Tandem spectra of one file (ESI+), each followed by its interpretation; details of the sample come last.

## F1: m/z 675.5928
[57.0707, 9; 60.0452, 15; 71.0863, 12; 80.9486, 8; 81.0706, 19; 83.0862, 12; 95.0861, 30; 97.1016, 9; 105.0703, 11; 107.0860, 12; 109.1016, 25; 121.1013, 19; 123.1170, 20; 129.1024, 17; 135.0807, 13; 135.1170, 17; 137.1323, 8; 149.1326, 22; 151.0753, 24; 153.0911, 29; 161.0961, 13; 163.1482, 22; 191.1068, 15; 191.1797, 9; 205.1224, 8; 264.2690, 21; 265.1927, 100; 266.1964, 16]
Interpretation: By mass alone: 163.1482 C12H19+, 149.1326 C11H17+, 137.1323 C10H17+, 135.1170 C10H15+, 135.0807 C9H11O+, 129.1024 C6H13N2O+, 109.1016 C8H13+, 107.0860 C8H11+, 105.0703 C8H9+, 97.1016 C7H13+, 95.0861 C7H11+, 83.0862 C6H11+, 81.0706 C6H9+, 71.0863 C5H11+, 60.0452 C2H6NO+. Elutes at 600 s.

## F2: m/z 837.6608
[67.0550, 1 (C5H7+); 69.0343, 3 (C4H5O+); 69.0706, 2 (C5H9+); 71.0862, 3 (C5H11+); 80.9485, 3; 81.0706, 6 (C6H9+); 83.0861, 3 (C6H11+); 85.1018, 2 (C6H13+); 93.0682, 1; 93.0745, 5; 95.0860, 6 (C7H11+); 96.9224, 2; 97.1017, 3 (C7H13+); 98.1071, 1; 107.0859, 1 (C8H11+); 109.1015, 4 (C8H13+); 111.1173, 2 (C8H15+); 121.1015, 2; 123.1170, 4; 135.1170, 2 (C10H15+); 137.1329, 2 (C10H17+); 149.0187, 3; 149.1328, 2 (C11H17+); 283.2640, 2 (C18H35O2+); 311.2944, 2 (C20H39O2+); 441.2824, 17 (C22H42NaO7+); 442.2864, 4; 837.6580, 100 (precursor)]
Interpretation: [M+Na]+ of C51H90O7; probably Sitoindoside I, CCCCCCCCCCCCCCCC(=O)OCC1OC(OC2CCC3(C)C(=CCC4C3CCC3(C)C(C(C)CCC(CC)C(C)C)CCC43)C2)C(O)C(O)C1O or a near isomer. Likely class: Steroids and steroid derivatives. Another ion of the same compound would help confirm this. Estimated probability 0.82. Elutes at 601 s.

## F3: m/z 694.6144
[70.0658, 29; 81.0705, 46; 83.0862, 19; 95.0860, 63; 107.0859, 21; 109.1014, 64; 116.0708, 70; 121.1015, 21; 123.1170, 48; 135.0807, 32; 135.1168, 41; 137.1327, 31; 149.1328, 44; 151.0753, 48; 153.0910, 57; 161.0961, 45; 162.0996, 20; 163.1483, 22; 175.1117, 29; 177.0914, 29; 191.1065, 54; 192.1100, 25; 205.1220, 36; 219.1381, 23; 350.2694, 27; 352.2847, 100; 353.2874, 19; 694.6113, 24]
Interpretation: By mass alone: 163.1483 C12H19+, 149.1328 C11H17+, 137.1327 C10H17+, 135.1168 C10H15+, 135.0807 C9H11O+, 116.0708 C5H10NO2+, 109.1014 C8H13+, 107.0859 C8H11+, 95.0860 C7H11+, 83.0862 C6H11+, 81.0705 C6H9+, 70.0658 C4H8N+. Commonly read as 70.0658 (proline immonium), though other structures fit. Candidate ion formulas, none certain: C46H80NO3+ 0.49. Elutes at 601 s.

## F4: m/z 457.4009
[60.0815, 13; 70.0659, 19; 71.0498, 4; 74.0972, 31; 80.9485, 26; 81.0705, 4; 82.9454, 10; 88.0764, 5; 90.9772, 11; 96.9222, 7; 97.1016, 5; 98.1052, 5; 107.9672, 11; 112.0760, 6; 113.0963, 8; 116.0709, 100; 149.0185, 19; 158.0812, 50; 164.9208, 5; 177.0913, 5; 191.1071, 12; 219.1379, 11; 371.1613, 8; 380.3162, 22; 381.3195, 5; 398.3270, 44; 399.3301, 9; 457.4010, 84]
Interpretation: By mass alone: 116.0709 C5H10NO2+, 113.0963 C7H13O+, 112.0760 C6H10NO+, 74.0972 C4H12N+, 70.0659 C4H8N+, 60.0815 C3H10N+. Commonly read as 70.0659 (proline immonium), though other structures fit. Candidate ion formulas, none certain: C26H53N2O4+ 0.20. Elutes at 603 s.

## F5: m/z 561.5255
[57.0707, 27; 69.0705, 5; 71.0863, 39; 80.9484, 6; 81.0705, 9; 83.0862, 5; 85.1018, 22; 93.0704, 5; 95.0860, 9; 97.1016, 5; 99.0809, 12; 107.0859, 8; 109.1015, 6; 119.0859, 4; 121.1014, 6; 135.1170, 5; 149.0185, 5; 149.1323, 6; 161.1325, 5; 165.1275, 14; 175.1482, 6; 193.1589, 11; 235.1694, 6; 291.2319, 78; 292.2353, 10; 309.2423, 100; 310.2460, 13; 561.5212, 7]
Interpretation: By mass alone: 165.1275 C11H17O+, 149.1323 C11H17+, 135.1170 C10H15+, 109.1015 C8H13+, 107.0859 C8H11+, 99.0809 C6H11O+, 97.1016 C7H13+, 95.0860 C7H11+, 93.0704 C7H9+, 85.1018 C6H13+, 83.0862 C6H11+, 81.0705 C6H9+, 71.0863 C5H11+, 69.0705 C5H9+. Candidate ion formulas, none certain: C37H69O3+ 0.47. Elutes at 603 s.

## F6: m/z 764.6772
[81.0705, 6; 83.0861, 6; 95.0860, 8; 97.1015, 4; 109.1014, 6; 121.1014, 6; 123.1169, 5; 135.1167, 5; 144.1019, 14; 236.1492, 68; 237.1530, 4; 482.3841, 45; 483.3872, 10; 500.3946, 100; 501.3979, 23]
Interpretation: By mass alone: 135.1167 C10H15+, 109.1014 C8H13+, 95.0860 C7H11+, 83.0861 C6H11+, 81.0705 C6H9+. Elutes at 603 s.

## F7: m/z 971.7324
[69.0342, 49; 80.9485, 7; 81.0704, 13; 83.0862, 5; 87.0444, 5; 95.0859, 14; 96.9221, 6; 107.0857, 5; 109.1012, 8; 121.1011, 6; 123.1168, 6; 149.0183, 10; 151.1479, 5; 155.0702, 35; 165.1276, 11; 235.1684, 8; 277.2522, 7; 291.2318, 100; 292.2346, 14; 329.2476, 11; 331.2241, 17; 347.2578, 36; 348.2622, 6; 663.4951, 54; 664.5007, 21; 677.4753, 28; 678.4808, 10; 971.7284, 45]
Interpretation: By mass alone: 165.1276 C11H17O+, 109.1012 C8H13+, 107.0857 C8H11+, 95.0859 C7H11+, 83.0862 C6H11+, 81.0704 C6H9+, 69.0342 C4H5O+. Elutes at 605 s.

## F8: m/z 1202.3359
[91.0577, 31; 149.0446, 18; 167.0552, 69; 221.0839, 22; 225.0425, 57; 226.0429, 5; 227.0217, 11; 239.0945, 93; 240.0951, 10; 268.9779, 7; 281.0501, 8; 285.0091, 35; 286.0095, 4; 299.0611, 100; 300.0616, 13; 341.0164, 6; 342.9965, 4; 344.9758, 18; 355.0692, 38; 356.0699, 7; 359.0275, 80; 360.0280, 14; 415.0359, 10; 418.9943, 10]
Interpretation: Reads as siloxane background ion. Estimated probability 0.95. Elutes at 605 s.

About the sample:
Organism: Mus musculus
Mass spectrometer: Q Exactive Plus
Study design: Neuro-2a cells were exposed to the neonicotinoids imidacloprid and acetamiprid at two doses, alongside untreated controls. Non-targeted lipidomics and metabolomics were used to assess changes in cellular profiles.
This injection: treatment: untreated control; dose: 0; strain: Neuro-2a; material: cells
Project: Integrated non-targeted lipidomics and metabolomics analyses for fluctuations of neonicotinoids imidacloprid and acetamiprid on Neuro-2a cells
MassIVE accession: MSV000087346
